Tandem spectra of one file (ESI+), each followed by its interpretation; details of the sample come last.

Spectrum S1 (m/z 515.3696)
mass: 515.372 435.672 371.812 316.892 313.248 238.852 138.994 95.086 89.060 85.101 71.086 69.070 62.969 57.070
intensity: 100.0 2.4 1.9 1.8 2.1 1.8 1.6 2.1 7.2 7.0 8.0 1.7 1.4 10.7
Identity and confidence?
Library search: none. Candidate ion formulas, none certain: C27H51N2O7+ 0.57. If C27H51N2O7+: fragments: 313.248 C17H33N2O3+, 95.086 C7H11+, 85.101 C6H13+, 71.086 C5H11+, 69.070 C5H9+, 57.070 C4H9+. RT = 503 s

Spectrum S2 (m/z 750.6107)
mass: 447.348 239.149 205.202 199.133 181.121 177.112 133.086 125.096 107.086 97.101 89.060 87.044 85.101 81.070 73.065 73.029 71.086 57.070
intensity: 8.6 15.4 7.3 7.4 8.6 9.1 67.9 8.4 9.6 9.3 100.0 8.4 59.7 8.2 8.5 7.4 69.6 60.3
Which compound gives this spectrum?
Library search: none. No formula scored well. By mass alone: 133.086 C6H13O3+, 125.096 C8H13O+, 107.086 C8H11+, 97.101 C7H13+, 89.060 C4H9O2+, 87.044 C4H7O2+, 85.101 C6H13+, 81.070 C6H9+, 73.065 C4H9O+, 73.029 C3H5O2+, 71.086 C5H11+, 57.070 C4H9+. Commonly read as 133.086 (polyethylene glycol unit), 89.060 (polyethylene glycol unit), though other structures fit. RT = 508 s

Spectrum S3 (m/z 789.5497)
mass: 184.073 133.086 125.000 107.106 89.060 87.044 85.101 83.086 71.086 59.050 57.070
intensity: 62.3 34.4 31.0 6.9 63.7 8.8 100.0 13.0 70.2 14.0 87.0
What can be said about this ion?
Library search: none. No formula scored well. By mass alone: 133.086 C6H13O3+, 89.060 C4H9O2+, 87.044 C4H7O2+, 85.101 C6H13+, 83.086 C6H11+, 71.086 C5H11+, 59.050 C3H7O+, 57.070 C4H9+. Commonly read as 133.086 (polyethylene glycol unit), 89.060 (polyethylene glycol unit), though other structures fit. RT = 525 s

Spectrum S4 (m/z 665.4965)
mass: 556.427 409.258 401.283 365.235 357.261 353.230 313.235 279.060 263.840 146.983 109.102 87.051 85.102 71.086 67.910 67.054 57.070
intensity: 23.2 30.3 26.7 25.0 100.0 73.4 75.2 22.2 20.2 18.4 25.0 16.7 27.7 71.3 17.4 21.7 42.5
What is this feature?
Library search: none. No formula scored well. By mass alone: 109.102 C8H13+, 85.102 C6H13+, 71.086 C5H11+, 67.054 C5H7+, 57.070 C4H9+. RT = 526 s

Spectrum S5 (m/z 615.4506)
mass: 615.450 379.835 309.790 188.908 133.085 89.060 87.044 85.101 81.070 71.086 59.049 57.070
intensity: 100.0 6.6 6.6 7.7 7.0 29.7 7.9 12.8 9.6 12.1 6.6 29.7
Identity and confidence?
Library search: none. No formula scored well. By mass alone: 89.060 C4H9O2+, 87.044 C4H7O2+, 85.101 C6H13+, 81.070 C6H9+, 71.086 C5H11+, 59.049 C3H7O+, 57.070 C4H9+. Commonly read as 89.060 (polyethylene glycol unit), though other structures fit. RT = 530 s

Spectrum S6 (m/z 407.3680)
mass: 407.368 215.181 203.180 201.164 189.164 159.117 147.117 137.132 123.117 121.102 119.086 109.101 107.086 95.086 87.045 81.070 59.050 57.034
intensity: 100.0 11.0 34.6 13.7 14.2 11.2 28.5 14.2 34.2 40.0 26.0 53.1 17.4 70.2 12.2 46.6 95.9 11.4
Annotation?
The ion is C30H47+. RT = 541 s.
Peaks:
- 81.070 C6H9+
- 95.086 C7H11+
- 107.086 C8H11+
- 109.101 C8H13+
- 119.086 C9H11+
- 121.102 C9H13+
- 123.117 C9H15+
- 137.132 C10H17+
- 147.117 C11H15+
- 159.117 C12H15+
- 189.164 C14H21+
- 201.164 C15H21+
- 203.180 C15H23+
- 215.181 C16H23+
- 407.368 C30H47+ (precursor)

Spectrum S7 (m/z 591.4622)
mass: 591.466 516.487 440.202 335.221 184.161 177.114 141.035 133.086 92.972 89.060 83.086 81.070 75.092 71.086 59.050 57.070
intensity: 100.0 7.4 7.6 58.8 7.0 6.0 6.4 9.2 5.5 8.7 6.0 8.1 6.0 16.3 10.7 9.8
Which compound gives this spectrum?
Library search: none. No formula scored well. By mass alone: 133.086 C6H13O3+, 89.060 C4H9O2+, 83.086 C6H11+, 81.070 C6H9+, 75.092 C3H11N2+, 71.086 C5H11+, 59.050 C3H7O+, 57.070 C4H9+. Commonly read as 133.086 (polyethylene glycol unit), though other structures fit. RT = 541 s

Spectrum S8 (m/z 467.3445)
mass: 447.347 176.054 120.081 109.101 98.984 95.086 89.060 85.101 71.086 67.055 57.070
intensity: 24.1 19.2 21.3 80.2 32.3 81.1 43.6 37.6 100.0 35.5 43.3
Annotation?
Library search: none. No formula scored well. By mass alone: 120.081 C8H10N+, 109.101 C8H13+, 95.086 C7H11+, 89.060 C4H9O2+, 85.101 C6H13+, 71.086 C5H11+, 67.055 C5H7+, 57.070 C4H9+. Commonly read as 120.081 (phenylalanine immonium), 89.060 (polyethylene glycol unit), though other structures fit. RT = 542 s

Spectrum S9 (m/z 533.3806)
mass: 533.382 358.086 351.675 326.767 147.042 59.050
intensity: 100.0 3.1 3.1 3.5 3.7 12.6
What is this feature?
Likely formula C30H54O6 ([M+Na]+, ion C30H54NaO6+). Another ion of the same compound would help confirm this. RT = 552 s.
Peaks:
- 59.050 C3H7O+
- 147.042 C7H8NaO2+
- 533.382 C30H54NaO6+ (precursor)

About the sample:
Species: Homo sapiens
MS platform: Q Exactive
Study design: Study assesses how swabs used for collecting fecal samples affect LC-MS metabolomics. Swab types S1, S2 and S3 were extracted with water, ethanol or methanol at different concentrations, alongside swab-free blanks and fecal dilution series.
Extract: 90% ethanol
Method: C18 RP-UHPLC Q Exactive positive
Swab type: S2
Material: feces
Project: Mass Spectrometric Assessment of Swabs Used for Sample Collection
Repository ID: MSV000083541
